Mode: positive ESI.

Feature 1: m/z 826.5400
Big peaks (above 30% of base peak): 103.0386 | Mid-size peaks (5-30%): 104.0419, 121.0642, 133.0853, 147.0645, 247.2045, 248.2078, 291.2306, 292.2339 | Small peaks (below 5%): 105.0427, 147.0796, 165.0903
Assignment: Ion formula probably C41H78NO15+. The selected precursor is its M+2 isotope peak. Elutes at 15.2 min.

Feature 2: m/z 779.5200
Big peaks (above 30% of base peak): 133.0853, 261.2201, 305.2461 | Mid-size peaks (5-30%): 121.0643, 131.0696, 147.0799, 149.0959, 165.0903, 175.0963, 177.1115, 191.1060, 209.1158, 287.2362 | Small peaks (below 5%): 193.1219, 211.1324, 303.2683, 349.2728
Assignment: Fragments with one fitting formula: 149.0959 C10H13O+, 133.0853 C6H13O3+, 131.0696 C6H11O3+, 121.0643 C8H9O+. Elutes at 15.2 min.

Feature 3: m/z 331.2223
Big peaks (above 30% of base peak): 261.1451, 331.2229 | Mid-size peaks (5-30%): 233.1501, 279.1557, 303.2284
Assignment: Neutral losses: CO to 303.2284. Candidate ion formulas, none certain: C19H32NaO3+ 0.38. Elutes at 15.1 min.

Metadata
Source: Homo sapiens
Mass spectrometer: LTQ Orbitrap Velos
Preparation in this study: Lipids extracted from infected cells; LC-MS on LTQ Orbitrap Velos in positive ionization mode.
Strain: 2B4
Time: 24 h post-infection
Treatment: mock infection
Method: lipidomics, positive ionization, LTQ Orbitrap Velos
Dose: MOI 5
Material: cells
Title: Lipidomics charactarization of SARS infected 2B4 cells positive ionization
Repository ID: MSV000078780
